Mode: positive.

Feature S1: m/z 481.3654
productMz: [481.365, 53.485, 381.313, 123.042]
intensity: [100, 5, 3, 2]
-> Ion formula probably C30H50NaO3+. (p = 0.72).
Peak assignments: 123.042 = C5H8NaO2+; 381.313 = C25H42NaO+ loss of C5H8O2; 481.365 = C30H50NaO3+ precursor

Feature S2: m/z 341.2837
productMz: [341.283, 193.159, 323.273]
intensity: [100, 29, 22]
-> Composition C24H37O+; not identified further. A better scan would help confirm this. (p = 0.91).
Peak assignments: 193.159 = C13H21O+ loss of C11H16; 323.273 = C24H35+ loss of H2O; 341.283 = C24H37O+ precursor

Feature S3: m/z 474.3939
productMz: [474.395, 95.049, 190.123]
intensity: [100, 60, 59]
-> Composition C30H52NO3+; not identified further. (p = 0.90).
Peak assignments: 95.049 = C6H7O+; 190.123 = C12H16NO+; 474.395 = C30H52NO3+ precursor

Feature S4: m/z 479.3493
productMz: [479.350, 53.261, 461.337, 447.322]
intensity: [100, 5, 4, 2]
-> Composition C30H48NaO3+; not identified further. Another ion of the same compound would help confirm this.

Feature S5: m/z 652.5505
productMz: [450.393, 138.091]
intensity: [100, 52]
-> Ion formula probably C39H74NO6+. Another ion of the same compound would help confirm this. (p = 0.83).
Peak assignments: 138.091 = C8H12NO+; 450.393 = C28H52NO3+

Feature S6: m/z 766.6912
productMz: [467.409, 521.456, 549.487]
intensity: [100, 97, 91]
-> Ion formula probably C47H92NO6+.
Peak assignments: 467.409 = C29H55O4+; 521.456 = C33H61O4+; 549.487 = C35H65O4+

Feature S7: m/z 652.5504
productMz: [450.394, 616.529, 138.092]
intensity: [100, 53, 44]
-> Ion formula probably C39H74NO6+. (p = 0.60).
Peak assignments: 138.092 = C8H12NO+; 450.394 = C28H52NO3+; 616.529 = C39H70NO4+ loss of 2 H2O

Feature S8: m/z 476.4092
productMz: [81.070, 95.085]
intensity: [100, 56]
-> Ion formula probably C30H54NO3+. (p = 0.78).
Peak assignments: 81.070 = C6H9+; 95.085 = C7H11+

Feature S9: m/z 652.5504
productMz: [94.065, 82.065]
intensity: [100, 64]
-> Ion formula probably C39H74NO6+. Another ion of the same compound would help confirm this. (p = 0.83).
Peak assignments: 82.065 = C5H8N+; 94.065 = C6H8N+

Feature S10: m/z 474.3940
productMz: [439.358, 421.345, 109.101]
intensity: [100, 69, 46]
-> Ion C30H52NO3+, likely [M+NH4]+ of C30H48O3; structure open. (p = 0.90).
Peak assignments: 109.101 = C8H13+; 439.358 = C30H47O2+ loss of H2O + NH3
Structure candidates for C30H48O3 [M+NH4]+, most likely first: niloticin, CC(CC(O)C1OC1(C)C)C1CCC2(C)C3=CCC4C(C)(C)C(=O)CCC4(C)C3CCC12C (21%); kansenonol, CC(CC=CC(C)(C)O)C1CCC2(C)C3=C(CCC12C)C1(C)CCC(O)C(C)(C)C1CC3=O (6%); Karavilagenin E, CC(C)=CC(O)CC(C)C1CCC2(C)C3C=CC45OCC3(CCC12C)C4CCC(O)C5(C)C (4%); none of these (69%)

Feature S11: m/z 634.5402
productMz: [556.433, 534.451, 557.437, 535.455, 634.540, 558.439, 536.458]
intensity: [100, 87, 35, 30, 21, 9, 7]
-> Ion formula probably C39H72NO5+. A better scan would help confirm this.

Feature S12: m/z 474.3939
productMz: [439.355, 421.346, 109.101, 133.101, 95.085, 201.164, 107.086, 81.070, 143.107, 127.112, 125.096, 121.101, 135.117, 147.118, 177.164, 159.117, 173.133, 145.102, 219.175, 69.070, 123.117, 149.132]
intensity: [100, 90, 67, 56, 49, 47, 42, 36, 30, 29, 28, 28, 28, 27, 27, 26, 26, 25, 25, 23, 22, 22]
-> Ion C30H52NO3+, likely [M+NH4]+ of C30H48O3; structure open. (p = 0.98).
Peak assignments: 69.070 = C5H9+; 81.070 = C6H9+; 95.085 = C7H11+; 107.086 = C8H11+; 109.101 = C8H13+; 121.101 = C9H13+; 123.117 = C9H15+; 125.096 = C8H13O+; 127.112 = C8H15O+; 133.101 = C10H13+; 135.117 = C10H15+; 143.107 = C8H15O2+; 145.102 = C11H13+; 147.118 = C11H15+; 149.132 = C11H17+; 159.117 = C12H15+; 173.133 = C13H17+; 177.164 = C13H21+; 201.164 = C15H21+; 219.175 = C15H23O+; 421.346 = C30H45O+ loss of 2 H2O + NH3

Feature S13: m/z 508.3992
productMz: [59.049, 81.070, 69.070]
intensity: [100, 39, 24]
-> Ion formula probably C30H54NO5+. (p = 0.79).
Peak assignments: 59.049 = C3H7O+; 69.070 = C5H9+; 81.070 = C6H9+
Structure candidates for C30H50O5 [M+NH4]+, most likely first: C=C(C)C1CCC2(C)C(CCC3C(C4(C)CCC(O)(C(C)(C)O)O4)CCC32C)C1(C)CCC(=O)O (22%); none of these (78%)

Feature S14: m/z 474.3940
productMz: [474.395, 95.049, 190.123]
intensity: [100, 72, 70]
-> Composition C30H52NO3+; not identified further. (p = 0.90).
Peak assignments: 95.049 = C6H7O+; 190.123 = C12H16NO+; 474.395 = C30H52NO3+ precursor

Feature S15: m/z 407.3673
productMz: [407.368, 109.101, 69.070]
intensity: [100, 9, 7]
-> Composition C30H47+; not identified further. A better scan would help confirm this. (p = 0.97).
Peak assignments: 69.070 = C5H9+; 109.101 = C8H13+; 407.368 = C30H47+ precursor

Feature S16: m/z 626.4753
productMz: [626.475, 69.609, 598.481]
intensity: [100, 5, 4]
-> Composition C37H65NNaO5+; not identified further. Another ion of the same compound would help confirm this.

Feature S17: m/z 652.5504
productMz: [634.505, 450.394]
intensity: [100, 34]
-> Ion formula probably C39H74NO6+. Another ion of the same compound would help confirm this. Much of the strong signal is not assigned to this ion.

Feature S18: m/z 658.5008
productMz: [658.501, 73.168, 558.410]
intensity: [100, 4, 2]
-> Ion formula probably C38H69NNaO6+. Another ion of the same compound would help confirm this.

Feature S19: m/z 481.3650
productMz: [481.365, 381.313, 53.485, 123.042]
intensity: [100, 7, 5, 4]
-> Ion formula probably C30H50NaO3+. (p = 0.72).
Peak assignments: 123.042 = C5H8NaO2+; 381.313 = C25H42NaO+ loss of C5H8O2; 481.365 = C30H50NaO3+ precursor

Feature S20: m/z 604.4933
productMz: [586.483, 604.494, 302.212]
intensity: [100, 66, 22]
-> Composition C37H66NO5+; not identified further. (p = 0.94).
Peak assignments: 302.212 = C19H28NO2+; 586.483 = C37H64NO4+ loss of H2O; 604.494 = C37H66NO5+ precursor

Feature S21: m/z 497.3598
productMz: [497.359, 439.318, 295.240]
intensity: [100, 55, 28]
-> Ion formula probably C30H50NaO4+. Another ion of the same compound would help confirm this. (p = 0.88).
Peak assignments: 439.318 = C27H44NaO3+ loss of C3H6O; 497.359 = C30H50NaO4+ precursor

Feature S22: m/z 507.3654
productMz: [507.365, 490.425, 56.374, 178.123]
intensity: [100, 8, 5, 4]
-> Composition C28H52NaO6+; not identified further. Another ion of the same compound would help confirm this.
